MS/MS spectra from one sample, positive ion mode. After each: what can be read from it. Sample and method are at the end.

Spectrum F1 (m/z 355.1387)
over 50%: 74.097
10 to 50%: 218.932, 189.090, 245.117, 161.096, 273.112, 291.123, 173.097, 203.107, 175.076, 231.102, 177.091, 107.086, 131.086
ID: C17H23O8+; most likely C17H22O8 as [M+H]+. No structure assigned. Confidence 0.94. Elutes at 3.5 min.
Fragment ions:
  107.086 = C8H11+
  131.086 = C10H11+
  161.096 = C11H13O+
  173.097 = C12H13O+
  175.076 = C11H11O2+
  177.091 = C11H13O2+
  203.107 = C13H15O2+
  231.102 = C14H15O3+
  245.117 = C15H17O3+
  291.123 = C16H19O5+ (loss of CH2O2 + H2O)

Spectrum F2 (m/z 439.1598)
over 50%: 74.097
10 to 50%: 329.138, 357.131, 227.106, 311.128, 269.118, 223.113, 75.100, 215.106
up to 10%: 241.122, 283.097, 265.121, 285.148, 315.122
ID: Ion formula probably C21H27O10+. Much of the strong signal is not assigned to this ion. Elutes at 3.6 min.

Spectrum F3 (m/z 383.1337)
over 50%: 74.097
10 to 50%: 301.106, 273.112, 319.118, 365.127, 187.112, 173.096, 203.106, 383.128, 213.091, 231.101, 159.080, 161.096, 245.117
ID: C18H23O9+; most likely C18H22O9 as [M+H]+. No structure assigned. Confidence 0.94. Elutes at 3.5 min.
Fragment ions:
  159.080 = C11H11O+
  161.096 = C11H13O+
  173.096 = C12H13O+
  187.112 = C13H15O+
  203.106 = C13H15O2+
  213.091 = C14H13O2+
  319.118 = C17H19O6+ (loss of CH2O2 + H2O)

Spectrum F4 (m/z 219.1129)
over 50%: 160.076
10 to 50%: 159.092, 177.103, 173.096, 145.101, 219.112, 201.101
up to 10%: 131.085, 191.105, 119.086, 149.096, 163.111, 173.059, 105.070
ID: Tentatively N-Acetylserotonin, CC(=O)NCCc1c[nH]c2ccc(O)cc12 or a related isomer (C12H14N2O2, [M+H]+). Class: Indoles and derivatives. Confidence 0.52. Elutes at 3.2 min.
Fragment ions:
  105.070 = C8H9+
  119.086 = C9H11+
  131.085 = C10H11+ (loss of C2H4N2O2)
  145.101 = C11H13+ (loss of CH2N2O2)
  149.096 = C10H13O+ (loss of C2H2N2O)
  159.092 = C10H11N2+ (loss of C2H4O2)
  160.076 = C10H10NO+ (loss of C2H5NO)
  163.111 = C11H15O+ (loss of CN2O)
  177.103 = C10H13N2O+ (loss of C2H2O)
  219.112 = C12H15N2O2+ (precursor)
Candidates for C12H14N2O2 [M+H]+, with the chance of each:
  N-Acetylserotonin, CC(=O)NCCc1c[nH]c2ccc(O)cc12: 10%
  N-[2-(2-oxo-1,3-dihydroindol-3-yl)ethyl]acetamide, CC(=O)NCCC1C(=O)Nc2ccccc21: 9%
  1-acetyl-1,2,3,3a,8,8ahexahydropyrrolo[2,3-b]indol-3a-ol, CC(=O)N1CCC2(O)c3ccccc3NC12: 4%
  other: 77%

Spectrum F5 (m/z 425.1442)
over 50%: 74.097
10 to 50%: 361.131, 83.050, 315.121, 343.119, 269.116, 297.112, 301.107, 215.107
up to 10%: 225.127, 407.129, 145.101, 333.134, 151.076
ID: Ion formula probably C20H25O10+. Elutes at 3.6 min.

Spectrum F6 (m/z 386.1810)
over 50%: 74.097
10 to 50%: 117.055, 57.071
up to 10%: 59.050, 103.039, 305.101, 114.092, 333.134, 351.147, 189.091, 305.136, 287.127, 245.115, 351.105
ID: Ion formula probably C18H28NO8+. Confidence 0.78. Elutes at 3.4 min.
Fragment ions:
  57.071 = C4H9+
  59.050 = C3H7O+
  103.039 = C4H7O3+
  117.055 = C5H9O3+

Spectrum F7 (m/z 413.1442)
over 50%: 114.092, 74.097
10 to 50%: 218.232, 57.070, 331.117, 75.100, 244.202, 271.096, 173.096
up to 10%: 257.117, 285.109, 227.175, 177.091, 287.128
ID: Ion formula C19H25O10+; adduct and structure open. This scan alone may not settle the call. Much of the strong signal is not assigned to this ion. Elutes at 3.6 min.

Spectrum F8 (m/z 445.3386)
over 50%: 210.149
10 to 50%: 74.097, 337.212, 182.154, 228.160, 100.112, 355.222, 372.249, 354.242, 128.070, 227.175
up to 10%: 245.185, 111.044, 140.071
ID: Tentative formulas, best first: C22H45N4O5+, score 0.13. Fragments with one fitting formula: 140.071 C7H10NO2+, 111.044 C6H7O2+, 100.112 C6H14N+, 74.097 C4H12N+. Elutes at 3.3 min.

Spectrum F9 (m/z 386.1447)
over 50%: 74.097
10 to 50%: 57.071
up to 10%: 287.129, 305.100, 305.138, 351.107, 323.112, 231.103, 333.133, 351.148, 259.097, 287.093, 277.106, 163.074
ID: Ion formula probably C17H24NO9+. This scan alone may not settle the call. Confidence 0.79. Elutes at 3.4 min.
Fragment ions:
  57.071 = C4H9+

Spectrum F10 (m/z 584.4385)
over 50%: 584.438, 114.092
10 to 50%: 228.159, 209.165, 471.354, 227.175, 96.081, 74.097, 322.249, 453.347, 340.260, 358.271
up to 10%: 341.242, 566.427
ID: Likely NCCCCCC(=O)NCCCCCC(=O)NCCCCCC(=O)NCCCCCC(=O)NCCCCCC(=O)O (C30H57N5O6, [M+H]+). Class: Fatty Acyls. Confidence 0.79. Elutes at 3.4 min.
Fragment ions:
  74.097 = C4H12N+ (piece *CCCCN)
  96.081 = C6H10N+
  114.092 = C6H12NO+ (piece *C(=O)CCCCCN)
  209.165 = C12H21N2O+
  227.175 = C12H23N2O2+ (piece *C(=O)CCCCCNC(=O)CCCCCN)
  322.249 = C18H32N3O2+
  340.260 = C18H34N3O3+ (piece *C(=O)CCCCCNC(=O)CCCCCNC(=O)CCCCCN)
  341.242 = C16H31N5O3+•
  358.271 = C18H36N3O4+ (piece *NCCCCCC(=O)NCCCCCC(=O)NCCCCCC(=O)O)
  471.354 = C24H47N4O5+ (piece *NCCCCCC(=O)NCCCCCC(=O)NCCCCCC(=O)NCCCCCC(=O)O)
  584.438 = C30H58N5O6+ (precursor)
Candidates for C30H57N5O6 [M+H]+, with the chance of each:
  NCCCCCC(=O)NCCCCCC(=O)NCCCCCC(=O)NCCCCCC(=O)NCCCCCC(=O)O: 79%
  other: 21%

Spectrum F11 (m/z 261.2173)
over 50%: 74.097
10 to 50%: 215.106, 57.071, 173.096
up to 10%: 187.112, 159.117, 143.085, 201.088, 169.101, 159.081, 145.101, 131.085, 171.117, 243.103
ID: Fragments with one fitting formula: 74.097 C4H12N+. Elutes at 3.4 min.

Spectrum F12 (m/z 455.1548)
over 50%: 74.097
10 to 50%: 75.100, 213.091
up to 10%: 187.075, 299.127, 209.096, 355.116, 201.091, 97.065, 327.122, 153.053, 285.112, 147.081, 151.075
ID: Fragments with one fitting formula: 97.065 C6H9O+, 74.097 C4H12N+. Elutes at 3.3 min.

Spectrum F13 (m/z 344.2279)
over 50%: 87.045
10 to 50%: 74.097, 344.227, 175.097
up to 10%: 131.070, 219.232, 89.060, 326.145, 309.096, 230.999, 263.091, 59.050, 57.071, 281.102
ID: Ion formula probably C14H34NO8+. Confidence 0.65. Elutes at 3.2 min.
Fragment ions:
  87.045 = C4H7O2+
  89.060 = C4H9O2+
  131.070 = C6H11O3+
  175.097 = C8H15O4+
  344.227 = C14H34NO8+ (precursor)

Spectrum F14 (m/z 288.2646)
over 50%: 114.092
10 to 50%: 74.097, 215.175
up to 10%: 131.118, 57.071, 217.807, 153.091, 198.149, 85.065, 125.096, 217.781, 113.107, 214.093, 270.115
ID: Tentative formulas, best first: C15H34N3O2+, score 0.78. The first would be C15H33N3O2 as [M+H]+. Assuming C15H34N3O2+: fragment formulas: 215.175 C11H23N2O2+, 131.118 C6H15N2O+, 114.092 C6H12NO+, 74.097 C4H12N+, 57.071 C4H9+. Elutes at 3.3 min.

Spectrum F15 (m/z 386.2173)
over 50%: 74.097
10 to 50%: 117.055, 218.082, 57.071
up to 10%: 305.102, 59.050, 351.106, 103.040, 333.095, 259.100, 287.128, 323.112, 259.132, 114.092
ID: Ion formula probably C19H32NO7+. This scan alone may not settle the call. Confidence 0.72. Elutes at 3.4 min.
Fragment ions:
  57.071 = C4H9+
  59.050 = C3H7O+
  117.055 = C5H9O3+

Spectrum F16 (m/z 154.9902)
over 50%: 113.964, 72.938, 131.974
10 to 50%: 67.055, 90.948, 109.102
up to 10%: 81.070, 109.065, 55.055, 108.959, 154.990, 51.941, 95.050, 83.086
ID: Reads as iron adduct ion (FeC4H7N2O+). Confidence 0.95. Elutes at 3.5 min.

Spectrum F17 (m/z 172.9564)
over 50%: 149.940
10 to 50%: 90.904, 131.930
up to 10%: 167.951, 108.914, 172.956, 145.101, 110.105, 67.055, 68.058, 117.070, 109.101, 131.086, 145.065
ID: Reads as inorganic or metal-containing ion. Confidence 0.80. Elutes at 3.5 min.

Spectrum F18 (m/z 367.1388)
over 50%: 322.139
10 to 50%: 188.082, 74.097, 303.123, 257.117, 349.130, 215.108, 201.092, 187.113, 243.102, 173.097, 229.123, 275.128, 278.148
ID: C18H23O8+; most likely C18H22O8 as [M+H]+. No structure assigned. Elutes at 3.6 min.

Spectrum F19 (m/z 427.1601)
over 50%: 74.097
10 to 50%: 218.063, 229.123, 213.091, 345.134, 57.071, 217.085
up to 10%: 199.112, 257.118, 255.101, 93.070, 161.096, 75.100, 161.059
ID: Ion formula probably C20H27O10+. Another ion of the same compound would help confirm this. Much of the strong signal is not assigned to this ion. Elutes at 3.5 min.

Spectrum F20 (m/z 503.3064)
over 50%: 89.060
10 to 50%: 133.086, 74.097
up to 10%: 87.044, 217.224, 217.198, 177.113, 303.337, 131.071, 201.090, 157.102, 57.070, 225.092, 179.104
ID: Likely undecaethylene glycol, OCCOCCOCCOCCOCCOCCOCCOCCOCCOCCOCCO (C22H46O12, [M+H]+). Class: Organooxygen compounds. Confidence 0.84. Elutes at 3.5 min.
Fragment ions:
  87.044 = C4H7O2+
  89.060 = C4H9O2+ (piece *CCOCCO)
  133.086 = C6H13O3+ (piece *CCOCCOCCO)
  177.113 = C8H17O4+ (piece *CCOCCOCCOCCO)
Candidates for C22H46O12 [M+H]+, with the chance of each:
  undecaethylene glycol, OCCOCCOCCOCCOCCOCCOCCOCCOCCOCCOCCO: 84%
  other: 16%

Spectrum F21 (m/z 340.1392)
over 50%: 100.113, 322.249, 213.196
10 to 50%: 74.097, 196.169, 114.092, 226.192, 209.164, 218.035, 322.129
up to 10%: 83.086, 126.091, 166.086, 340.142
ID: Ion formula probably C16H22NO7+. Elutes at 3.3 min.

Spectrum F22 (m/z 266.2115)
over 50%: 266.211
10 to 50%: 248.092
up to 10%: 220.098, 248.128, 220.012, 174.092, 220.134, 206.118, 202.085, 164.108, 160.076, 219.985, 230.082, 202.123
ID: Ion formula probably C16H28NO2+. Elutes at 3.5 min.

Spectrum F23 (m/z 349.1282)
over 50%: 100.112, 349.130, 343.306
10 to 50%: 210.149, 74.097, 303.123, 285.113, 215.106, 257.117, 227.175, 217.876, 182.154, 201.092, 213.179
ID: C18H21O7+; most likely C18H20O7 as [M+H]+. No structure assigned. Elutes at 3.5 min.

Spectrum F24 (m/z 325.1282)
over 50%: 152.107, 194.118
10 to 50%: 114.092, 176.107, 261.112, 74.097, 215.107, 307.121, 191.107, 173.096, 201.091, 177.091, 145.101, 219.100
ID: C16H21O7+; most likely C16H20O7 as [M+H]+. No structure assigned. Elutes at 3.5 min.

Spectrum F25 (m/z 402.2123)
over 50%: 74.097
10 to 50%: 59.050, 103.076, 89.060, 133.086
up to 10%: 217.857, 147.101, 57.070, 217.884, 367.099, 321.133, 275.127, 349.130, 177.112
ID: Fragments with one fitting formula: 133.086 C6H13O3+, 103.076 C5H11O2+, 89.060 C4H9O2+, 74.097 C4H12N+, 57.070 C4H9+. Possible markers: 133.086 (polyethylene glycol unit), 89.060 (polyethylene glycol unit). Elutes at 3.4 min.

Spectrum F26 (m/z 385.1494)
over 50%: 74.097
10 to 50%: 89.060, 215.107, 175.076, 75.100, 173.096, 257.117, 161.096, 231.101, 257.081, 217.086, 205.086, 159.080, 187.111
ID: C18H25O9+; most likely C18H24O9 as [M+H]+. No structure assigned. Elutes at 3.3 min.

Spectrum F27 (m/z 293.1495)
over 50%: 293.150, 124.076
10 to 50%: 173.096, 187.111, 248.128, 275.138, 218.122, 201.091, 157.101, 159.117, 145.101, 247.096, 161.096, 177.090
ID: C15H21N2O4+; most likely C15H20N2O4 as [M+H]+. No structure assigned. Confidence 0.83. Elutes at 3.2 min.
Fragment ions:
  124.076 = C7H10NO+
  145.101 = C11H13+
  157.101 = C12H13+
  159.117 = C12H15+
  161.096 = C11H13O+
  173.096 = C12H13O+
  187.111 = C13H15O+
  201.091 = C13H13O2+ (loss of C2H8N2O2)
  247.096 = C14H15O4+ (loss of CH6N2)
  248.128 = C14H18NO3+ (loss of CH3NO)
  293.150 = C15H21N2O4+ (precursor)

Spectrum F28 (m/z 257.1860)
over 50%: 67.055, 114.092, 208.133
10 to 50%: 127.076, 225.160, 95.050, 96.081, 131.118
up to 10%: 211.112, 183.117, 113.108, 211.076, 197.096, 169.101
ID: C13H25N2O3+; most likely C13H24N2O3 as [M+H]+. No structure assigned. Confidence 0.87. Elutes at 3.3 min.
Fragment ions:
  67.055 = C5H7+
  95.050 = C6H7O+
  96.081 = C6H10N+
  113.108 = C6H13N2+
  114.092 = C6H12NO+
  127.076 = C7H11O2+
  131.118 = C6H15N2O+
  208.133 = C12H18NO2+ (loss of CH7NO)
  225.160 = C12H21N2O2+ (loss of CH4O)

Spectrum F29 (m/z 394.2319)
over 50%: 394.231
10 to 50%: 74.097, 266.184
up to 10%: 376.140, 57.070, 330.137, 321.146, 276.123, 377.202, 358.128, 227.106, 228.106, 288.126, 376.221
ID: Ion formula probably C18H33N3NaO5+. Confidence 0.53. Elutes at 3.3 min.
Fragment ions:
  57.070 = C4H9+
  74.097 = C4H12N+
  266.184 = C12H25N3NaO2+
  394.231 = C18H33N3NaO5+ (precursor)

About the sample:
Source given for the study: environmental samples
Mass spectrometer: Q Exactive
Study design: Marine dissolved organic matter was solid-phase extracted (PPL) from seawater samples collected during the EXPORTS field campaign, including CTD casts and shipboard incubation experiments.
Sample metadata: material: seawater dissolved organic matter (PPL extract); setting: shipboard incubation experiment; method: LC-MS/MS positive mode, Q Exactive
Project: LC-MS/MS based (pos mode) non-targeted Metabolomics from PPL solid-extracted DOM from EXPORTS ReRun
Tags: dom, EXPORTS, Marine Metabolomics
